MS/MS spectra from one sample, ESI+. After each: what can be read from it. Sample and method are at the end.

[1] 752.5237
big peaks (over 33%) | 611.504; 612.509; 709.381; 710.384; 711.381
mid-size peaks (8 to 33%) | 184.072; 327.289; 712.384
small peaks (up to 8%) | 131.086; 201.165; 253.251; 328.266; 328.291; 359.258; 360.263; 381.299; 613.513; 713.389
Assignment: Ion formula C42H75NO8P+; adduct and structure open. Some main peaks are unassigned, so the spectrum may be mixed. Retention 13.1 min.

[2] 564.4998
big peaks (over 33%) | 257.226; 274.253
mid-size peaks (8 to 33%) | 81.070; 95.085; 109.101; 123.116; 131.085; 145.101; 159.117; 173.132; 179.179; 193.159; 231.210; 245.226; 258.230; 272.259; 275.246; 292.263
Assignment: Likely formula C35H65NO4 ([M+H]+, ion C35H66NO4+). Retention 10.6 min.
Assigned peaks: m/z 292.263 C19H34NO+; m/z 274.253 C19H32N+; m/z 257.226 C19H29+; m/z 245.226 C18H29+; m/z 231.210 C17H27+; m/z 193.159 C13H21O+; m/z 179.179 C13H23+; m/z 173.132 C13H17+; m/z 159.117 C12H15+; m/z 145.101 C11H13+; m/z 131.085 C10H11+; m/z 123.116 C9H15+; m/z 109.101 C8H13+; m/z 95.085 C7H11+; m/z 81.070 C6H9+

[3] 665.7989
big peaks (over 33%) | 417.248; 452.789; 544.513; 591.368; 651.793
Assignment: Reads as inorganic or metal-containing ion. Retention 11.7 min.

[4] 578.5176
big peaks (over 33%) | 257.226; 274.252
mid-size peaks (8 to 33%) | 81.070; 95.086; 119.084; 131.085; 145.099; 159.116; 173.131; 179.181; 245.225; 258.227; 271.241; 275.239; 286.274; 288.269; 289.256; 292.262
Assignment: Formula candidates: C36H68NO4+ (score 0.75, explains 57%). Top candidate: [M+H]+ of C36H67NO4. Under C36H68NO4+: assigned ions: 292.262 C19H34NO+, 286.274 C17H36NO2+, 274.252 C19H32N+, 271.241 C20H31+, 257.226 C19H29+, 245.225 C18H29+, 159.116 C12H15+, 131.085 C10H11+, 119.084 C9H11+, 81.070 C6H9+. Retention 10.8 min.

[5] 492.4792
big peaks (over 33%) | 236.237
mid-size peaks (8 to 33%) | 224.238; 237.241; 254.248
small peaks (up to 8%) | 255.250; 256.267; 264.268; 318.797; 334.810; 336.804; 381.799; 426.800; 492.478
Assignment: A weak lead: Cer 32:1;O2, C32H63NO3, [M+H-H2O]+. Retention 10.8 min.
Assigned peaks: m/z 492.478 precursor; m/z 254.248 C16H32NO+; m/z 236.237 C16H30N+

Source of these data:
Source given for the study: food metagenome
MS platform: maXis
Sample: material: Scallops_cooked_NS_as_to_cooking_method; extract: ethanol-water (19:1); method: C18 reverse phase UHPLC, ESI positive, Bruker maXis impact HD; setting: solid material, frozen
Title: GFOP - Food - Beverage - Data set 1
